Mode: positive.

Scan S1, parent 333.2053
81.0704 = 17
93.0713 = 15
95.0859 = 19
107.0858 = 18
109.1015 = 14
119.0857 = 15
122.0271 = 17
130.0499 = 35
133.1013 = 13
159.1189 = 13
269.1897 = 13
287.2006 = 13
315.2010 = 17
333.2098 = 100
Precursor loses CH2O2 to 287.2006, CH2O2 + H2O to 269.1897. Fragments with one fitting formula: 130.0499 C5H8NO3+, 119.0857 C9H11+, 109.1015 C8H13+, 107.0858 C8H11+, 95.0859 C7H11+, 81.0704 C6H9+. No confident formula. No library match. Retention 3.7 min.

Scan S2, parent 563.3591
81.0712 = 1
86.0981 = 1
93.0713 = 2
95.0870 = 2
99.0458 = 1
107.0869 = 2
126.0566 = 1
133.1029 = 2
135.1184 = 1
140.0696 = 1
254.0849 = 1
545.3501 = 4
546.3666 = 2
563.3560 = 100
Precursor loses H2O to 545.3501. No confident formula. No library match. Retention 3.7 min.

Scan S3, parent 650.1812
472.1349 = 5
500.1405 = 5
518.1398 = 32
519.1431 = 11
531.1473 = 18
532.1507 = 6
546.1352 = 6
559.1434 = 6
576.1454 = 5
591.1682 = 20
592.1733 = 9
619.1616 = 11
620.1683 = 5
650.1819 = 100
Precursor loses C5H8O4 to 518.1398. No confident formula. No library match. Retention 3.7 min.

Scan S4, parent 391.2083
81.0704 = 5 [C6H9+]
101.0601 = 11 [C5H9O2+]
123.0434 = 5 [C7H7O2+]
133.0623 = 9 [C7H10NaO+]
147.0802 = 6 [C10H11O+]
149.0233 = 100 [C8H5O3+]
150.0266 = 10
167.0337 = 10 [C8H7O4+]
175.0729 = 18 [C9H12NaO2+]
190.0961 = 11
191.1037 = 6 [C10H16NaO2+]
233.1146 = 18 [C12H18NaO3+]
291.1563 = 36 [C15H24NaO4+]
292.1601 = 8
Best ion formula, uncertain: C20H32NaO6+. Confidence 0.80. Retention 3.7 min.

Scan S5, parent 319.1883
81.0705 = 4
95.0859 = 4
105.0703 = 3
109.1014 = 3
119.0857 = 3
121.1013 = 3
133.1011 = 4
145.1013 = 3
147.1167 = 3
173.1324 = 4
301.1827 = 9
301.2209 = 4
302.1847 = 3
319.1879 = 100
Precursor loses C6H10O4 to 173.1324. Fragments with one fitting formula: 173.1324 C13H17+, 119.0857 C9H11+, 109.1014 C8H13+, 105.0703 C8H9+, 95.0859 C7H11+, 81.0705 C6H9+. No confident formula. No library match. Retention 3.7 min.

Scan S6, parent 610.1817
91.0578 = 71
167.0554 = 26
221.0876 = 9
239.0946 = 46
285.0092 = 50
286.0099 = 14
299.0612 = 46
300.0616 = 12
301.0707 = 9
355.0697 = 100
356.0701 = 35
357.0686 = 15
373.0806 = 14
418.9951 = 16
Reads as siloxane background ion. Confidence 0.95. Retention 3.8 min.

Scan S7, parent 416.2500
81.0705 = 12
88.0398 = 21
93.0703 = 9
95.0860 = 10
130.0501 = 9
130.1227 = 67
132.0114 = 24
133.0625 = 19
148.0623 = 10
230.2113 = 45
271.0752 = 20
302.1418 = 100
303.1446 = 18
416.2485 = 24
Fragments with one fitting formula: 130.0501 C5H8NO3+, 95.0860 C7H11+, 93.0703 C7H9+, 88.0398 C3H6NO2+, 81.0705 C6H9+. No confident formula. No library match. Retention 3.8 min.

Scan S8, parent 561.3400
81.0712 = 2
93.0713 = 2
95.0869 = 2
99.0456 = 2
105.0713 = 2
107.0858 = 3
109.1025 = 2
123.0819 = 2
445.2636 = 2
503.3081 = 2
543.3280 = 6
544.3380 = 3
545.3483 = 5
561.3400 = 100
Fragments with one fitting formula: 109.1025 C8H13+, 107.0858 C8H11+. No confident formula. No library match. Retention 3.8 min.

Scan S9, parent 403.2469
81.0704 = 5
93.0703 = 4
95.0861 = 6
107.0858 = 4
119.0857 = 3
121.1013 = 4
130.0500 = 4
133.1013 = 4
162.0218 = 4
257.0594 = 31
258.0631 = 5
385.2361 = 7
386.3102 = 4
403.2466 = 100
Best ion formula, uncertain: C22H36NaO5+. Retention 3.8 min.

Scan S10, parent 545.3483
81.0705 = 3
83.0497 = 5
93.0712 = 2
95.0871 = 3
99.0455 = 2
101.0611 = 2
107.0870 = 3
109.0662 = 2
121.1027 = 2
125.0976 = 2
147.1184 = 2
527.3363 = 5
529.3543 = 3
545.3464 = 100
Fragments with one fitting formula: 83.0497 C5H7O+, 81.0705 C6H9+. No confident formula. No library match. Retention 3.8 min.

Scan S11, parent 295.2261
81.0704 = 81 [C6H9+]
93.0703 = 60 [C7H9+]
95.0860 = 73 [C7H11+]
105.0702 = 32 [C8H9+]
107.0858 = 50 [C8H11+]
109.1014 = 49 [C8H13+]
119.0871 = 33
121.1013 = 44
125.0963 = 32 [C8H13O+]
133.1011 = 39
135.1168 = 39
149.1324 = 32 [C11H17+]
180.0806 = 79
277.2207 = 100
Composition C18H31O3+; not identified further. May be an in-source fragment. Confidence 1.00. Retention 3.8 min.

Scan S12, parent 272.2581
81.0704 = 13 [C6H9+]
83.0861 = 10 [C6H11+]
95.0859 = 13 [C7H11+]
97.1016 = 8 [C7H13+]
121.1013 = 9
135.1168 = 11
137.1324 = 7 [C10H17+]
149.1324 = 8 [C11H17+]
169.1044 = 15
219.2106 = 11 [C16H27+ (loss of 2 H2O + NH3)]
229.1255 = 19
237.2210 = 10 [C16H29O+ (loss of H2O + NH3)]
257.1567 = 19
272.2581 = 100 [precursor]
Best ion formula, uncertain: C16H34NO2+. Confidence 0.67. Retention 3.8 min.

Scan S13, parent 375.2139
81.0704 = 2 [C6H9+]
93.0703 = 2 [C7H9+]
95.0860 = 2 [C7H11+]
107.0858 = 2 [C8H11+]
121.1013 = 2
130.0500 = 2
133.1013 = 2
162.0220 = 2
181.1586 = 3 [C12H21O+]
229.0646 = 9
357.2034 = 16 [C20H30NaO4+ (loss of H2O)]
358.2062 = 4
359.2245 = 2
375.2134 = 100 [precursor]
Ion C20H32NaO5+, likely [M+Na]+ of C20H32O5; structure open. Confidence 0.77. Retention 3.9 min.
Possible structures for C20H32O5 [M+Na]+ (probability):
  Thromboxane A2, CCCCCC(O)C=CC1OC2CC(O2)C1CC=CCCCC(=O)O, p=18%
  none of these, p=82%

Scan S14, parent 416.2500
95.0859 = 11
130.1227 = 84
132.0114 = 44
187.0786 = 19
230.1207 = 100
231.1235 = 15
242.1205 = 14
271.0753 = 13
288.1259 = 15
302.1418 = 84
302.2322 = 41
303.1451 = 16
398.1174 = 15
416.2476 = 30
Fragments with one fitting formula: 95.0859 C7H11+. No confident formula. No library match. Retention 3.9 min.

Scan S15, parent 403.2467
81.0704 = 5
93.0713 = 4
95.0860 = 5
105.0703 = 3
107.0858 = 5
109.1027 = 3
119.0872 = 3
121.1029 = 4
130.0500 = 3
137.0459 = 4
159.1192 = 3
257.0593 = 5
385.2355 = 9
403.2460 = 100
Precursor loses H2O to 385.2355. Fragments with one fitting formula: 130.0500 C5H8NO3+, 107.0858 C8H11+, 105.0703 C8H9+, 95.0860 C7H11+, 81.0704 C6H9+. No confident formula. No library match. Retention 3.9 min.

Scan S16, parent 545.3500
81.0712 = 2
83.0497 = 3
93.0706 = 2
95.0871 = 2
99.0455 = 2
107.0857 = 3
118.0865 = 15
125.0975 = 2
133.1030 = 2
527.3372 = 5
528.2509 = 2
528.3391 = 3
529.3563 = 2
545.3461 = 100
Fragments with one fitting formula: 118.0865 C5H12NO2+, 107.0857 C8H11+, 93.0706 C7H9+, 83.0497 C5H7O+. No confident formula. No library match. Retention 3.9 min.

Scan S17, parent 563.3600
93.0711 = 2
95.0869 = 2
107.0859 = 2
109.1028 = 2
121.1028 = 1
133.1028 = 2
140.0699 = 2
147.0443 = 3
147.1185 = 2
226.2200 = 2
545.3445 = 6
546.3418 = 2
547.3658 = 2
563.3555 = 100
Fragments with one fitting formula: 107.0859 C8H11+, 93.0711 C7H9+. No confident formula. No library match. Retention 3.9 min.

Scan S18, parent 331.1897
81.0704 = 6 [C6H9+]
145.0647 = 7 [C10H9O+]
159.0803 = 4 [C11H11O+]
171.0802 = 7 [C12H11O+]
203.1065 = 100 [C13H15O2+]
204.1098 = 17
215.1064 = 7 [C14H15O2+]
227.1428 = 7 [C16H19O+]
267.1739 = 13 [C19H23O+ (loss of CH2O2 + H2O)]
285.1842 = 7 [C19H25O2+ (loss of CH2O2)]
313.1788 = 14 [C20H25O3+ (loss of H2O)]
313.2154 = 5
315.1941 = 5
331.1891 = 95 [precursor]
Tentatively 15-Hydroxy-7-oxodehydroabietic acid, CC(C)(O)c1ccc2c(c1)C(=O)CC1C(C)(C(=O)O)CCCC21C (C20H26O4, [M+H]+). Confidence 0.60. Retention 4.0 min.
Possible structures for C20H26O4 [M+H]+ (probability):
  15-Hydroxy-7-oxodehydroabietic acid, CC(C)(O)c1ccc2c(c1)C(=O)CC1C(C)(C(=O)O)CCCC21C, p=60%
  none of these, p=40%

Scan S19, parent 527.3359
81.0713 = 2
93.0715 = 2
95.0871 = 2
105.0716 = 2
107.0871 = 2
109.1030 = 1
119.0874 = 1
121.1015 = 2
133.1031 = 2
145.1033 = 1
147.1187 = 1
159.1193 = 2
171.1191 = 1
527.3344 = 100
No confident formula. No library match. Retention 4.0 min.

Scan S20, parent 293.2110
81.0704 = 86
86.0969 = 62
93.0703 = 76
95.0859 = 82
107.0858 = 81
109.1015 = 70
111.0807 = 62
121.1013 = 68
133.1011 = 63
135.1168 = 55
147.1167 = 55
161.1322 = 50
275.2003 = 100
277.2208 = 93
Precursor loses H2O to 275.2003. Fragments with one fitting formula: 161.1322 C12H17+, 109.1015 C8H13+, 107.0858 C8H11+, 95.0859 C7H11+, 93.0703 C7H9+, 86.0969 C5H12N+, 81.0704 C6H9+. Possible markers: 86.0969 (leucine or isoleucine immonium). No confident formula. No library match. Retention 4.0 min.

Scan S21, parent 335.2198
81.0704 = 70 [C6H9+]
93.0703 = 52 [C7H9+]
95.0859 = 75 [C7H11+]
105.0702 = 47 [C8H9+]
107.0858 = 60 [C8H11+]
109.1015 = 54 [C8H13+]
119.0871 = 58
121.1014 = 56
133.1029 = 57
147.1168 = 47
159.1190 = 43
273.1878 = 49
279.0761 = 100
317.2096 = 73 [C20H29O3+ (loss of H2O)]
Best ion formula, uncertain: C20H31O4+. A better scan would help confirm this. Confidence 0.89. Retention 4.0 min.

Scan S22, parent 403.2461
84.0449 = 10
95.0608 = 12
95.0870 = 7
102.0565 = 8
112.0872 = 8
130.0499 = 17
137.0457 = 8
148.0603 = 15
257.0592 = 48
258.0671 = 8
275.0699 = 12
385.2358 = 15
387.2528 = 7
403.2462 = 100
Precursor loses H2O to 385.2358. Fragments with one fitting formula: 130.0499 C5H8NO3+, 95.0608 C5H7N2+, 84.0449 C4H6NO+. Possible markers: 84.0449 (glutamate or glutamine fragment). No confident formula. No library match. Retention 4.0 min.

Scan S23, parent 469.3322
81.0705 = 64 [C6H9+]
93.0714 = 58
95.0859 = 81 [C7H11+]
107.0859 = 95 [C8H11+]
109.1015 = 77 [C8H13+]
119.0871 = 75
121.1014 = 64
133.1012 = 81
140.0683 = 100
145.1011 = 66
159.1168 = 59
178.0320 = 99
187.1480 = 66 [C14H19+]
201.1668 = 62
Composition C30H45O4+; not identified further. Confidence 1.00. Retention 4.0 min.

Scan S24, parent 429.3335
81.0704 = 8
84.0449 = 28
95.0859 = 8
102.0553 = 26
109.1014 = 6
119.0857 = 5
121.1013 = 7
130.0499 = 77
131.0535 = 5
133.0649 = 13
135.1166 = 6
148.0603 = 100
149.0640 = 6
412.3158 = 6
Fragments with one fitting formula: 130.0499 C5H8NO3+, 119.0857 C9H11+, 109.1014 C8H13+, 102.0553 C4H8NO2+, 95.0859 C7H11+, 84.0449 C4H6NO+, 81.0704 C6H9+. Possible markers: 84.0449 (glutamate or glutamine fragment). No confident formula. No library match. Retention 4.0 min.

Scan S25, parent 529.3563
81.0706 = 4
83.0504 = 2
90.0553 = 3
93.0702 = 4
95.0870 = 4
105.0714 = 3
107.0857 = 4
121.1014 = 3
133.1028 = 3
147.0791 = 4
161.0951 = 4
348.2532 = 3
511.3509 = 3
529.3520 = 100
Fragments with one fitting formula: 107.0857 C8H11+, 93.0702 C7H9+, 90.0553 C3H8NO2+, 83.0504 C5H7O+, 81.0706 C6H9+. No confident formula. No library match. Retention 4.1 min.

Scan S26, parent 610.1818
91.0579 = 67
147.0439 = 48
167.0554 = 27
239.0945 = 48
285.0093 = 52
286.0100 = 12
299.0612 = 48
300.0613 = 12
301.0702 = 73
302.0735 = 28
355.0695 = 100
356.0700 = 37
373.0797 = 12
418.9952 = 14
Reads as siloxane background ion. A better scan would help confirm this. Confidence 0.93. Retention 4.1 min.

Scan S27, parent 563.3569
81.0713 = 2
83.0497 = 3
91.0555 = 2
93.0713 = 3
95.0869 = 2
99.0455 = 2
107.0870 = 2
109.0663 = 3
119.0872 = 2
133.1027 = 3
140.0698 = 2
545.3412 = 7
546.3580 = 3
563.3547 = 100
Fragments with one fitting formula: 91.0555 C7H7+, 83.0497 C5H7O+. Possible markers: 91.0555 (benzyl or tropylium). No confident formula. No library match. Retention 4.1 min.

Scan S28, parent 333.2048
81.0705 = 22 [C6H9+]
93.0703 = 26 [C7H9+]
95.0859 = 30 [C7H11+]
107.0858 = 23 [C8H11+]
109.1014 = 23 [C8H13+]
121.1013 = 32
133.1012 = 20
145.1011 = 22
250.1579 = 23 [C15H22O3+•]
271.2053 = 20 [C17H28NaO+ (loss of CH2O3)]
287.2001 = 24 [C17H28NaO2+ (loss of CH2O2)]
315.1945 = 23 [C18H28NaO3+ (loss of H2O)]
317.2102 = 37
333.2032 = 100 [precursor]
Composition C18H30NaO4+; not identified further. This ion alone may not settle the call. Confidence 0.94. Retention 4.1 min.

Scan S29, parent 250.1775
81.0704 = 6 [C6H9+]
93.0703 = 4 [C7H9+]
95.0859 = 7 [C7H11+]
107.0859 = 4 [C8H11+]
109.1015 = 5 [C8H13+]
119.0857 = 3 [C9H11+]
121.1013 = 4
133.1013 = 3
135.1185 = 3
205.0676 = 3
206.0679 = 5
209.1324 = 3
223.0785 = 2
250.1774 = 100 [precursor]
[M+Na]+ of C13H25NO2; a weak lead is 13-aminotridec-8-enoic acid, NCCCCC=CCCCCCCC(=O)O or something close to it. Class: Fatty Acyls. This ion alone may not settle the call. Confidence 0.62. Retention 4.1 min.

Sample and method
Species named by the depositors: Homo sapiens
Acquired on: Q Exactive
Preparation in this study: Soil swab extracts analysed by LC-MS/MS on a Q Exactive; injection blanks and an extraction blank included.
Time: 10 days since placement
Material: soil beneath corpse left hip
Setting: pine forest
Treatment: corpse decomposition
Health: post rupture
Project: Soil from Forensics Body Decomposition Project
